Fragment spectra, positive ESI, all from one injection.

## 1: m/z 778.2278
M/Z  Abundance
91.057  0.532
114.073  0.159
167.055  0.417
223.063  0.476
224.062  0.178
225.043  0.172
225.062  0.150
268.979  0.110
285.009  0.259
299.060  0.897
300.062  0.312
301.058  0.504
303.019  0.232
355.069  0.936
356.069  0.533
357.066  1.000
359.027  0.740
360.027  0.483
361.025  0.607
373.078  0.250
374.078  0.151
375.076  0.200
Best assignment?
Reads as siloxane background ion. (p = 0.95). RT 22.5 min.

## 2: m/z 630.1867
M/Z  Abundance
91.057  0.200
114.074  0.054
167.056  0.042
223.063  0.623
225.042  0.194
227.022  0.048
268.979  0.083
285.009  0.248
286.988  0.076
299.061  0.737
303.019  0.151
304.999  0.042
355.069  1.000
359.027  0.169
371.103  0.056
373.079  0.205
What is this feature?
Reads as siloxane background ion. (p = 0.95). RT 22.2 min.

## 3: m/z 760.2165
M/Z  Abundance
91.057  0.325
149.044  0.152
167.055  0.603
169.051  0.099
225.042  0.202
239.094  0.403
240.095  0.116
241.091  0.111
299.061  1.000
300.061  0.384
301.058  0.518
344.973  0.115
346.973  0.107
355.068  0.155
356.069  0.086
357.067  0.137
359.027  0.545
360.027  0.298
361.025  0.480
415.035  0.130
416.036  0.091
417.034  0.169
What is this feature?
Reads as siloxane background ion. (p = 0.95). RT 22.1 min.

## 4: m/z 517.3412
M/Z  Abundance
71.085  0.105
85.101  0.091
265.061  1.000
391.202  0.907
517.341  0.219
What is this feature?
Best ion formula, uncertain: C31H50O4P+. Class: Organic phosphoric acids and derivatives. (p = 0.88). RT 22.6 min.
Fragment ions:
71.085 C5H11+
85.101 C6H13+
265.061 C13H14O4P+
391.202 C22H32O4P+
517.341 C31H50O4P+ precursor

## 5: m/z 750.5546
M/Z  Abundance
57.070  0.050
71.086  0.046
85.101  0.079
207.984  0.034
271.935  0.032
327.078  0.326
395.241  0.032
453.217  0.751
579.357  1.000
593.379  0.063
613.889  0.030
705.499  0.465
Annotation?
Losses from the precursor: C2H7N to 705.499. Fragments with one fitting formula: 85.101 C6H13+, 57.070 C4H9+. No confident formula. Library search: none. RT 22.3 min.

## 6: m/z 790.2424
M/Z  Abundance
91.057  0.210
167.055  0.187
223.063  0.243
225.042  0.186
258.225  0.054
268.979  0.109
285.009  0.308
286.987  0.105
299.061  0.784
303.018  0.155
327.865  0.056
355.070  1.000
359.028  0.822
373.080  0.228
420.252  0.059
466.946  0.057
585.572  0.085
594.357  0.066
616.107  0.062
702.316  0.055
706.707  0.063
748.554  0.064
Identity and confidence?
Reads as siloxane background ion. (p = 0.95). RT 22.6 min.

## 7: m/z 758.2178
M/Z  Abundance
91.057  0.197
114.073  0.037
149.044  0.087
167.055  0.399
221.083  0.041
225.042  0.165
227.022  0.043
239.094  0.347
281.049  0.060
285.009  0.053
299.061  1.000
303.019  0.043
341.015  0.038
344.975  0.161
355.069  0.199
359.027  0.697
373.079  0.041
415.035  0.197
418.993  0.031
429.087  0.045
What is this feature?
Reads as siloxane background ion. (p = 0.95). RT 22.3 min.

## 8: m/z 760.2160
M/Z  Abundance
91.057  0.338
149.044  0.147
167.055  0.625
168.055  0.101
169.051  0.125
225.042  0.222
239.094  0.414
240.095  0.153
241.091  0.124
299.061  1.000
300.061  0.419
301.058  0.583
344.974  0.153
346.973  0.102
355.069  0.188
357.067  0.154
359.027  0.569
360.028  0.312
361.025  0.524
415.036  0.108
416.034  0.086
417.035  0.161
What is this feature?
Reads as siloxane background ion. (p = 0.95). RT 22.3 min.

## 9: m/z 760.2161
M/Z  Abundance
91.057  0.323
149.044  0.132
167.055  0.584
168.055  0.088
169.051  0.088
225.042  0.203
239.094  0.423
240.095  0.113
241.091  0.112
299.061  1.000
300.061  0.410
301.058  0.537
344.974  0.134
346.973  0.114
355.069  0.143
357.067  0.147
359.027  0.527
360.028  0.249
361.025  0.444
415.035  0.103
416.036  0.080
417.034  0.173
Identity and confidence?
Reads as siloxane background ion. (p = 0.95). RT 22.2 min.

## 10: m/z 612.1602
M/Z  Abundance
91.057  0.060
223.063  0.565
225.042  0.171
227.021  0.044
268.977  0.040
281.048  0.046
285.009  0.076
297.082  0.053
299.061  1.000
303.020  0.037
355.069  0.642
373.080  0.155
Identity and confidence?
Reads as siloxane background ion. (p = 0.95). RT 22.4 min.

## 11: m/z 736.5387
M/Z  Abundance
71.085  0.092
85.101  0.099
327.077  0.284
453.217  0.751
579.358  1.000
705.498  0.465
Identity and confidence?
Losses from the precursor: CH5N to 705.498. Fragments with one fitting formula: 85.101 C6H13+, 71.085 C5H11+. Tentative formulas, best first: C46H75NO4P+, score 0.09. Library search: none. RT 22.2 min.

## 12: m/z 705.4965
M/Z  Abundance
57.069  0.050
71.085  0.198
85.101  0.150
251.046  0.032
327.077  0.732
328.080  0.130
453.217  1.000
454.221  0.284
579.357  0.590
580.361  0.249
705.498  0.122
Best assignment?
Ion C45H70O4P+, likely [M+H]+ of C45H69O4P; structure open. Class: Organic phosphoric acids and derivatives. (p = 0.72). RT 22.2 min.
Candidates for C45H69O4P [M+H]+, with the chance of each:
tris(4-nonylphenyl) phosphate, CCCCCCCCCc1ccc(OP(=O)(Oc2ccc(CCCCCCCCC)cc2)Oc2ccc(CCCCCCCCC)cc2)cc1, p=9%
tris(2-nonylphenyl) phosphate, CCCCCCCCCc1ccccc1OP(=O)(Oc1ccccc1CCCCCCCCC)Oc1ccccc1CCCCCCCCC, p=8%
tris[2-(7-methyloctyl)phenyl] phosphate, CC(C)CCCCCCc1ccccc1OP(=O)(Oc1ccccc1CCCCCCC(C)C)Oc1ccccc1CCCCCCC(C)C, p=4%
none of these, p=79%
Fragment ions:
57.069 C4H9+
71.085 C5H11+
85.101 C6H13+
327.077 C18H16O4P+
453.217 C27H34O4P+
579.357 C36H52O4P+
705.498 C45H70O4P+ precursor

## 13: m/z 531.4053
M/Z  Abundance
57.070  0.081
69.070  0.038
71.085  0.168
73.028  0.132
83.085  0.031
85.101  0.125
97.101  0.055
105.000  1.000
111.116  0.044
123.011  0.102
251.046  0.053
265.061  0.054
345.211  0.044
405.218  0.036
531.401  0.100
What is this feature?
[M+H]+ of C30H58O5S; probably CCCCCCCCCCCCOC(=O)CCSCCC(=O)OCCCCCCC(O)CCCCC or a near isomer. Class: Carboxylic acids and derivatives. (p = 0.85). RT 22.8 min.
Candidates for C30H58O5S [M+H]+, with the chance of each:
Didodecyl 3,3'-sulphinylbispropionate, CCCCCCCCCCCCOC(=O)CC[S+]([O-])CCC(=O)OCCCCCCCCCCCC, p=30%
CCCCCCCCCCCCOC(=O)CCSCCC(=O)OCCCCCCC(O)CCCCC, p=5%
CCCCCCCCCCCCOC(=O)CCSCC(O)C(=O)OCCCCCCCCCCCC, p=4%
CC(C)CCCCCCCCCOC(=O)CC[S+]([O-])CCC(=O)OCCCCCCCCCC(C)C (in silico), p=3%
CCCCCCCCCCCCOC(=O)CCSCCC(=O)OCCCCCCCCCCCCO (in silico), p=3%
none of these, p=55%
Fragment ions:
57.070 C4H9+
71.085 C5H11+
73.028 C3H5O2+
85.101 C6H13+
97.101 C7H13+
105.000 C3H5O2S+
111.116 C8H15+
123.011 C3H7O3S+
531.401 C30H59O5S+ precursor

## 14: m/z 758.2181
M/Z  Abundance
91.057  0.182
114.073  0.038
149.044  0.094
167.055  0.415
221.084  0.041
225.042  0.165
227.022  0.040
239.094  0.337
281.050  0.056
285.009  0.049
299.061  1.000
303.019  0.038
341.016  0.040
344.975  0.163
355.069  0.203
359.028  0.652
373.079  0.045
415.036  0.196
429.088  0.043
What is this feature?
Reads as siloxane background ion. (p = 0.95). RT 22.1 min.

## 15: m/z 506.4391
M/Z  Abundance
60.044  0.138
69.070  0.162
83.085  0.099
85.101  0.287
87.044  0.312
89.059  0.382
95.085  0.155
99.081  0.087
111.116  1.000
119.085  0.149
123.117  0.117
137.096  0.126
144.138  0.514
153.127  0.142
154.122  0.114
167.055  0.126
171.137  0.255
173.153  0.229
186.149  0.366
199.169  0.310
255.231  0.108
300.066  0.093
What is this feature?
Tentative formulas, best first: C28H60NO6+, score 0.88. If C28H60NO6+: main product ions: 255.231 C16H31O2+, 199.169 C12H23O2+, 186.149 C10H20NO2+, 173.153 C10H21O2+, 171.137 C10H19O2+, 167.055 C5H11O6+, 154.122 C9H16NO+, 153.127 C10H17O+, 137.096 C9H13O+, 123.117 C9H15+, 119.085 C9H11+, 111.116 C8H15+, 99.081 C6H11O+, 95.085 C7H11+, 87.044 C4H7O2+, 85.101 C6H13+, 83.085 C6H11+, 69.070 C5H9+. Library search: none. RT 22.6 min.

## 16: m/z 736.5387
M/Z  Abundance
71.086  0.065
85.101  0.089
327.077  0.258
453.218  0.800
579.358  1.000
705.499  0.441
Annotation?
Losses from the precursor: CH5N to 705.499. Fragments with one fitting formula: 85.101 C6H13+, 71.086 C5H11+. Tentative formulas, best first: C46H75NO4P+, score 0.12. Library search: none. RT 22.5 min.

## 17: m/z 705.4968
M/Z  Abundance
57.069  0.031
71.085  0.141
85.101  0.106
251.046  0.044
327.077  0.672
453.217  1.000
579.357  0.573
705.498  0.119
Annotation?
Best ion formula, uncertain: C45H70O4P+. Class: Organic phosphoric acids and derivatives. (p = 0.67). RT 22.6 min.
Candidates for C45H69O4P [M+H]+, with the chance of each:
tris(2-nonylphenyl) phosphate, CCCCCCCCCc1ccccc1OP(=O)(Oc1ccccc1CCCCCCCCC)Oc1ccccc1CCCCCCCCC, p=9%
tris[2-(7-methyloctyl)phenyl] phosphate, CC(C)CCCCCCc1ccccc1OP(=O)(Oc1ccccc1CCCCCCC(C)C)Oc1ccccc1CCCCCCC(C)C, p=7%
tris(4-nonylphenyl) phosphate, CCCCCCCCCc1ccc(OP(=O)(Oc2ccc(CCCCCCCCC)cc2)Oc2ccc(CCCCCCCCC)cc2)cc1, p=7%
CCCCCCC(C)(C)c1ccc(OP(=O)(Oc2ccc(C(C)(C)CCCCCC)cc2)Oc2ccc(C(C)(C)CCCCCC)cc2)cc1 (in silico), p=4%
none of these, p=73%
Fragment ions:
71.085 C5H11+
85.101 C6H13+
251.046 C12H12O4P+
327.077 C18H16O4P+
453.217 C27H34O4P+
579.357 C36H52O4P+
705.498 C45H70O4P+ precursor

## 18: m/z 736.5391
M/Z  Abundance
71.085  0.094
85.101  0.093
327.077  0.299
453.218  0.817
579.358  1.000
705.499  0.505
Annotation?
Best ion formula, uncertain: C46H75NO4P+. Another ion of the same compound would help confirm this. (p = 0.53). RT 22.3 min.
Fragment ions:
71.085 C5H11+
85.101 C6H13+
327.077 C18H16O4P+
453.218 C27H34O4P+
579.358 C36H52O4P+
705.499 C45H70O4P+ loss of CH5N

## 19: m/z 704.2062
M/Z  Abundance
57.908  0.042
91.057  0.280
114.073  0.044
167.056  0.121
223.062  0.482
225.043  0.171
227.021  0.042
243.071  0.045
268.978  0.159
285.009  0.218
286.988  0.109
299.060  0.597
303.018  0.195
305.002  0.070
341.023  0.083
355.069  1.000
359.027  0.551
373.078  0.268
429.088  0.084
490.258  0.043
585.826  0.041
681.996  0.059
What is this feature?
Reads as siloxane background ion. (p = 0.95). RT 22.8 min.

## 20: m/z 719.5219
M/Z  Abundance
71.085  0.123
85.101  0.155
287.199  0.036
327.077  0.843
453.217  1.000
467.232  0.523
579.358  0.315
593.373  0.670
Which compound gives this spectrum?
Fragments with one fitting formula: 85.101 C6H13+, 71.085 C5H11+. No confident formula. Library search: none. RT 22.9 min.

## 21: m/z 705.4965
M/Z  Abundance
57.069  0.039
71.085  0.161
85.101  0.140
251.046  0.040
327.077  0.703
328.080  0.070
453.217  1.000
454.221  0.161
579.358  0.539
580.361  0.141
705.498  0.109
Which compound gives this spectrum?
Ion C45H70O4P+, likely [M+H]+ of C45H69O4P; structure open. Class: Organic phosphoric acids and derivatives. (p = 0.72). RT 22.4 min.
Candidates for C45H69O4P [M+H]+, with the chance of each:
tris(4-nonylphenyl) phosphate, CCCCCCCCCc1ccc(OP(=O)(Oc2ccc(CCCCCCCCC)cc2)Oc2ccc(CCCCCCCCC)cc2)cc1, p=9%
tris(2-nonylphenyl) phosphate, CCCCCCCCCc1ccccc1OP(=O)(Oc1ccccc1CCCCCCCCC)Oc1ccccc1CCCCCCCCC, p=8%
tris[2-(7-methyloctyl)phenyl] phosphate, CC(C)CCCCCCc1ccccc1OP(=O)(Oc1ccccc1CCCCCCC(C)C)Oc1ccccc1CCCCCCC(C)C, p=4%
none of these, p=79%
Fragment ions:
71.085 C5H11+
85.101 C6H13+
327.077 C18H16O4P+
453.217 C27H34O4P+
579.358 C36H52O4P+
705.498 C45H70O4P+ precursor

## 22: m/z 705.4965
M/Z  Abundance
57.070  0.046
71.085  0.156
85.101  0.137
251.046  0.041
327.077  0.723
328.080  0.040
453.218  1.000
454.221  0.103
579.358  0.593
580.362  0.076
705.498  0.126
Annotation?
Best ion formula, uncertain: C45H70O4P+. Class: Organic phosphoric acids and derivatives. (p = 0.67). RT 22.4 min.
Candidates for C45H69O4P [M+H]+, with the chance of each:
tris(2-nonylphenyl) phosphate, CCCCCCCCCc1ccccc1OP(=O)(Oc1ccccc1CCCCCCCCC)Oc1ccccc1CCCCCCCCC, p=9%
tris[2-(7-methyloctyl)phenyl] phosphate, CC(C)CCCCCCc1ccccc1OP(=O)(Oc1ccccc1CCCCCCC(C)C)Oc1ccccc1CCCCCCC(C)C, p=7%
tris(4-nonylphenyl) phosphate, CCCCCCCCCc1ccc(OP(=O)(Oc2ccc(CCCCCCCCC)cc2)Oc2ccc(CCCCCCCCC)cc2)cc1, p=7%
CCCCCCC(C)(C)c1ccc(OP(=O)(Oc2ccc(C(C)(C)CCCCCC)cc2)Oc2ccc(C(C)(C)CCCCCC)cc2)cc1 (in silico), p=4%
none of these, p=73%
Fragment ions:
57.070 C4H9+
71.085 C5H11+
85.101 C6H13+
251.046 C12H12O4P+
327.077 C18H16O4P+
453.218 C27H34O4P+
579.358 C36H52O4P+
705.498 C45H70O4P+ precursor

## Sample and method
Source given for the study: environmental samples
Acquired on: LTQ Orbitrap Elite
Preparation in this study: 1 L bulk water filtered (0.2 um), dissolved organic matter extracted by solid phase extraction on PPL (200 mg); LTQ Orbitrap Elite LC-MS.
Material: bulk seawater dissolved organic matter
Extract: solid phase extraction, PPL 200 mg
Title: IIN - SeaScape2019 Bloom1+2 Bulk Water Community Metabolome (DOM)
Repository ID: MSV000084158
